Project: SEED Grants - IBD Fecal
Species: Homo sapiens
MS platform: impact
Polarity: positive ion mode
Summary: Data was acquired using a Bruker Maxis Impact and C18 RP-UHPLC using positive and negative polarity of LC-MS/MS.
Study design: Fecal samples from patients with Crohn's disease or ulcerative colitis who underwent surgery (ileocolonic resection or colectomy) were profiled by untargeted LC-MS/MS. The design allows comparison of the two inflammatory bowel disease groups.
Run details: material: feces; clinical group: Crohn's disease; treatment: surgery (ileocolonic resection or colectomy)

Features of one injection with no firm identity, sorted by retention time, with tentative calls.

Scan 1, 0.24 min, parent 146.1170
[[60.0829,8%], [84.0445,23%] [C4H6NO+ (C3H10O lost)], [84.0816,17%], [86.0965,35%] [C5H12N+ (C2H4O2 lost)], [87.0442,100%] [C4H7O2+ (C3H9N lost)], [87.1000,5%], [88.0462,5%], [112.0215,10%], [113.0285,27%], [126.0361,8%], [144.0477,6%], [144.1021,7%], [146.1165,39%] [C7H16NO2+ (precursor)]]
[M]+ of C7H16NO2; best candidate, uncertain: Acetylcholine, CC(=O)OCC[N+](C)(C)C. This scan alone may not settle the call.
Candidates for C7H16NO2 [M]+, with the chance of each: Acetylcholine, CC(=O)OCC[N+](C)(C)C (0.52) | Deoxycarnitine, C[N+](C)(C)CCCC(=O)O (0.09) | none of these (0.39)

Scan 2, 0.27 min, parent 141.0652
[[81.0454,100%] [C4H5N2+ (C2H4O2 lost)], [82.0478,10%], [93.0456,23%], [94.0485,6%], [95.0595,71%] [C5H7N2+ (CH2O2 lost)], [96.0639,8%], [112.0203,5%], [113.0284,28%], [121.0389,16%], [123.0548,16%] [C6H7N2O+ (H2O lost)], [139.0469,9%], [141.0656,6%] [C6H9N2O2+ (precursor)]]
[M+H]+ of C6H8N2O2; best candidate, uncertain: imidazole propionate, O=C(O)CCc1c[nH]cn1. Class: Azoles. This scan alone may not settle the call.
Candidates for C6H8N2O2 [M+H]+, with the chance of each: imidazole propionate, O=C(O)CCc1c[nH]cn1 (0.65) | none of these (0.35)

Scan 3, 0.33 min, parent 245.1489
[[70.0667,12%], [83.0623,2%], [84.0436,13%] [C4H6NO+], [84.0799,5%] [C5H10N+], [86.0967,3%] [C5H12N+], [100.0758,12%] [C5H10NO+], [101.0695,3%], [102.0539,3%] [C4H8NO2+], [113.0335,2%] [C4H5N2O2+], [114.0560,20%], [116.0696,6%] [C5H10NO2+], [126.0537,3%] [C6H8NO2+], [129.0668,3%], [130.0850,4%] [C6H12NO2+], [138.0916,4%] [C8H12NO+], [140.0697,14%] [C7H10NO2+], [158.0806,8%] [C7H12NO3+ (C4H9NO lost)], [180.1000,2%], [183.1123,7%] [C9H15N2O2+ (C2H6O2 lost)], [228.1352,2%], [245.1487,100%] [C11H21N2O4+ (precursor)]]
Composition C11H21N2O4+; not identified further. Class: Carboxylic acids and derivatives.

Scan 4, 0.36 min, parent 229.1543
[[70.0659,10%] [C4H8N+], [96.0815,4%], [114.0544,11%] [C5H8NO2+], [114.0917,4%] [C6H12NO+], [124.0758,4%] [C7H10NO+], [142.0856,100%] [C7H12NO2+ (C4H9NO lost)], [143.0885,6%], [229.1541,88%] [C11H21N2O3+ (precursor)]]
[M]+ of C11H21N2O3; best candidate, uncertain: Tmap, CC(C(=O)N1CCCC1C(=O)[O-])[N+](C)(C)C.
Candidates, with the chance of each: Tmap, CC(C(=O)N1CCCC1C(=O)[O-])[N+](C)(C)C as [M]+ (0.69) | C[N+](C)(C)CCC(=O)N1CCCC1C(=O)O as [M]+ (in silico) (0.03) | none of these (0.28)

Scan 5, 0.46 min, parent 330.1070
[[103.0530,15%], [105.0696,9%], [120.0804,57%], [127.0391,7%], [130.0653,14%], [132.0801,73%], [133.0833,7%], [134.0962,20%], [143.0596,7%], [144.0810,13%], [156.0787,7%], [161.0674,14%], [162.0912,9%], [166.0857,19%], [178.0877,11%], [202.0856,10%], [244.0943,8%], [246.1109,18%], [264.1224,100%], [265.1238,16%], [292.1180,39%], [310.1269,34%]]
By mass alone: 144.0810 C10H10N+, 143.0596 C9H7N2+, 134.0962 C9H12N+, 132.0801 C9H10N+, 130.0653 C9H8N+, 127.0391 C6H7O3+, 120.0804 C8H10N+, 105.0696 C8H9+, 103.0530 C8H7+. Often a marker: 120.0804 (phenylalanine immonium); isomers are possible.

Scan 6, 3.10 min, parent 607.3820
[[116.0699,7%] [C5H10NO2+], [169.1325,29%] [C9H17N2O+], [197.1278,94%] [C10H17N2O2+], [198.1306,11%], [213.1228,86%] [C10H17N2O3+], [214.1261,11%], [296.1962,100%] [C15H26N3O3+], [297.2001,16%], [312.1908,7%] [C15H26N3O4+], [367.2706,10%], [393.2487,4%] [C20H33N4O4+], [395.2656,27%], [396.2683,8%], [607.3792,6%] [C30H51N6O7+ (precursor)]]
Tentatively CC(C)C(NC(=O)C1CCCN1)C(=O)NC(C(=O)NC(C(=O)N1CCCC1C(=O)N1CCCC1C(=O)O)C(C)C)C(C)C or a related isomer (C30H50N6O7, [M+H]+). Class: Polypeptides.
Candidates for C30H50N6O7 [M+H]+, with the chance of each: CC(C)C(NC(=O)C1CCCN1)C(=O)NC(C(=O)NC(C(=O)N1CCCC1C(=O)N1CCCC1C(=O)O)C(C)C)C(C)C (0.65) | CC(C)C(N)C(=O)N1CCCC1C(=O)NC(C(=O)NC(C(=O)N1CCCC1C(=O)N1CCCC1C(=O)O)C(C)C)C(C)C (in silico) (0.04) | none of these (0.31)

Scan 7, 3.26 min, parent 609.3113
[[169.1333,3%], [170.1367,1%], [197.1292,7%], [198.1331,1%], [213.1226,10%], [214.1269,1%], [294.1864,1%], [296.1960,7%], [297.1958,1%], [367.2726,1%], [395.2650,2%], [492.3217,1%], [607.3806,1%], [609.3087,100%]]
Tentative composition C26H50NaO14+. This ion alone may not settle the call.

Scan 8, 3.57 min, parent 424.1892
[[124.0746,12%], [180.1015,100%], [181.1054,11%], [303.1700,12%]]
Candidate ion formulas, none certain: C20H30N3O5S+, score 0.11.

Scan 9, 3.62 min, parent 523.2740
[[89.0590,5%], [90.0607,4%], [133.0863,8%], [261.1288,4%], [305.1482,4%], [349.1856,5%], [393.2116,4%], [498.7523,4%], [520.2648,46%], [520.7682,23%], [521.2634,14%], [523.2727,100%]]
By mass alone: 133.0863 C6H13O3+, 89.0590 C4H9O2+. Often a marker: 133.0863 (polyethylene glycol unit); isomers are possible.

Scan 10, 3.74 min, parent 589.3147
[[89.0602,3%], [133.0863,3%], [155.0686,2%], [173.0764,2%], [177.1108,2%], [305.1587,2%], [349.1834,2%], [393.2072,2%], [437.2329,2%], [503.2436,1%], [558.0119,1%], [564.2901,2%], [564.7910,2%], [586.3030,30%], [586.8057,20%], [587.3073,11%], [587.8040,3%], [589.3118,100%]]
By mass alone: 133.0863 C6H13O3+, 89.0602 C4H9O2+.

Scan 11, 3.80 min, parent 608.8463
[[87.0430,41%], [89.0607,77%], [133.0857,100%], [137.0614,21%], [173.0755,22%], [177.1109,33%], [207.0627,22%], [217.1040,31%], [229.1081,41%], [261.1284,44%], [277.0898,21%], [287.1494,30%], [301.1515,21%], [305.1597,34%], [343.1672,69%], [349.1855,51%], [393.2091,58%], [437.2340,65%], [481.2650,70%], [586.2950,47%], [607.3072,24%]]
By mass alone: 133.0857 C6H13O3+, 87.0430 C4H7O2+. Often a marker: 133.0857 (polyethylene glycol unit); isomers are possible.

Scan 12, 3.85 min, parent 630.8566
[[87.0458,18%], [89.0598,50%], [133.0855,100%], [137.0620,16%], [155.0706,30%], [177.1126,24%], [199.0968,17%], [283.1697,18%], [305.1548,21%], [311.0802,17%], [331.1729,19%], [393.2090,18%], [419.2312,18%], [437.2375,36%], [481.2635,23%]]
By mass alone: 155.0706 C8H11O3+, 89.0598 C4H9O2+. Often a marker: 89.0598 (polyethylene glycol unit); isomers are possible.

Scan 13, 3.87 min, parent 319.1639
[[106.0644,10%] [C7H8N+], [124.0764,8%], [132.0801,8%] [C9H10N+], [134.0605,21%] [C8H8NO+], [135.0661,7%], [136.0748,8%] [C8H10NO+], [148.0748,100%] [C9H10NO+], [149.0797,11%], [166.0851,57%] [C9H12NO2+], [167.0881,6%], [176.0719,17%], [194.0809,71%] [C10H12NO3+], [195.0831,4%]]
Ion C17H23N2O4+, likely [M+H]+ of C17H22N2O4; structure open.

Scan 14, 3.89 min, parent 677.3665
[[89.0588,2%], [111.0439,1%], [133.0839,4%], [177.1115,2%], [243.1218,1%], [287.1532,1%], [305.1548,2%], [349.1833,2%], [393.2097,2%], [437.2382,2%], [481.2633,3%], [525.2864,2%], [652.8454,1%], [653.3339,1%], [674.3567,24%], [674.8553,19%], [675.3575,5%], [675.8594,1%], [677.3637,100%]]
By mass alone: 111.0439 C6H7O2+, 89.0588 C4H9O2+.

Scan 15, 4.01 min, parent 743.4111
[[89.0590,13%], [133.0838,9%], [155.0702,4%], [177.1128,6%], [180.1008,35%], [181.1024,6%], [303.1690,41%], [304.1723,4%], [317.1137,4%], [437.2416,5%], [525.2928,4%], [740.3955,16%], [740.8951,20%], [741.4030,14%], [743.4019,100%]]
By mass alone: 155.0702 C8H11O3+, 89.0590 C4H9O2+. Often a marker: 89.0590 (polyethylene glycol unit); isomers are possible.

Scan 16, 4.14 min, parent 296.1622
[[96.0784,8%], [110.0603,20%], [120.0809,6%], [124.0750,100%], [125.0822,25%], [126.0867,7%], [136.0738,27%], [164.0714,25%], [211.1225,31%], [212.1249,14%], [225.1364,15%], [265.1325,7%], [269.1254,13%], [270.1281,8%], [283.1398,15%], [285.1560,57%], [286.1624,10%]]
By mass alone: 120.0809 C8H10N+, 110.0603 C6H8NO+.

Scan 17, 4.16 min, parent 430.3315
[[100.0769,2%], [128.0708,19%] [C6H10NO2+], [140.1051,2%], [156.1004,2%] [C8H14NO2+], [161.1300,5%], [255.2086,3%] [C19H27+], [273.2226,4%], [430.3304,100%] [C27H44NO3+ (precursor)]]
Ion C27H44NO3+, likely [M+H]+ of C27H43NO3; structure open. Class: Steroids and steroid derivatives.

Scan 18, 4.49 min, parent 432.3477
[[112.0752,18%] [C6H10NO+], [144.0431,8%] [C9H6NO+], [273.2189,5%] [C19H29O+], [414.3369,100%] [C27H44NO2+ (H2O lost)], [415.3387,26%]]
Tentatively CC1CNC2C(C)C3C(CC4C5CCC6CC(O)CCC6(C)C5CCC43C)OC2(O)C1 or a related isomer (C27H45NO3, [M+H]+). Class: Steroids and steroid derivatives.
Candidates for C27H45NO3 [M+H]+, with the chance of each: CC1CNC2C(C)C3C(CC4C5CCC6CC(O)CCC6(C)C5CCC43C)OC2(O)C1 (0.35) | CC1CNC2(CC1O)OC1CC3C4CCC5CC(O)CCC5(C)C4CCC3(C)C1C2C (0.06) | Peimine, CC1CCC2N(C1)CC1C3CC4C(CC(O)C5CC(O)CCC54C)C3CCC1C2(C)O (0.03) | none of these (0.56)

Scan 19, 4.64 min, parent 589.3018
[[299.1401,5%], [301.1525,4%] [C17H21N2O3+], [333.1797,6%] [C18H25N2O4+], [343.1643,5%] [C19H23N2O4+], [346.1922,17%] [C24H26O2+•], [348.2080,24%] [C24H28O2+•], [349.2061,6%] [C14H29N4O6+], [392.1949,12%] [C23H26N3O3+], [393.1997,6%], [405.2068,9%], [406.2129,16%], [407.2152,4%], [421.2371,23%], [422.2396,6%], [447.2173,6%], [464.2185,100%], [465.2242,90%] [C28H33O6+], [466.2306,34%] [C26H32N3O5+], [467.2267,8%], [589.3021,29%] [C33H41N4O6+ (precursor)]]
Ion C33H41N4O6+, likely [M+H]+ of C33H40N4O6; structure open. Class: Tetrapyrroles and derivatives.
Candidates for C33H40N4O6 [M+H]+, with the chance of each: CC=C1C(=CC2=NC(=Cc3[nH]c(CC4NC(=O)C(CC)=C4C)c(C)c3CCC(=O)O)C(CCC(=O)O)=C2C)NC(=O)C1C (in silico) (0.13) | none of these (0.87)

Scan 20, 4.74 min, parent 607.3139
[[124.0767,5%], [148.0756,30%] [C9H10NO+], [166.0852,100%] [C9H12NO2+], [167.0899,5%], [180.1017,13%] [C10H14NO2+], [273.1562,14%], [291.1712,18%] [C19H21N3+•], [292.1631,5%] [C15H22N3O3+], [299.1393,5%] [C17H19N2O3+], [303.1693,9%] [C17H23N2O3+], [305.1547,7%], [357.1417,8%] [C19H21N2O5+], [480.2074,6%], [482.2216,9%]]
Ion C33H43N4O7+, likely [M+H]+ of C33H42N4O7; structure open. Class: Tetrapyrroles and derivatives.

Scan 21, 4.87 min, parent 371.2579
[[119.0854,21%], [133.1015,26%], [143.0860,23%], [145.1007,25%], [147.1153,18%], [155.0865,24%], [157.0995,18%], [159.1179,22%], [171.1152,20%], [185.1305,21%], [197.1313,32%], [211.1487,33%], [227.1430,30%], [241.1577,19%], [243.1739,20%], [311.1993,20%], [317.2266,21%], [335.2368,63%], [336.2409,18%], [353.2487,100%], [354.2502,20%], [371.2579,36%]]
Composition C24H35O3+; not identified further. This scan alone may not settle the call.

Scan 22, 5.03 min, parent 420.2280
[[130.0663,13%], [166.0859,24%] [C9H12NO2+], [180.1015,9%] [C10H14NO2+], [280.1197,5%], [295.1442,100%] [C18H19N2O2+], [296.1454,14%], [417.3561,18%]]
Tentative composition C25H30N3O3+.
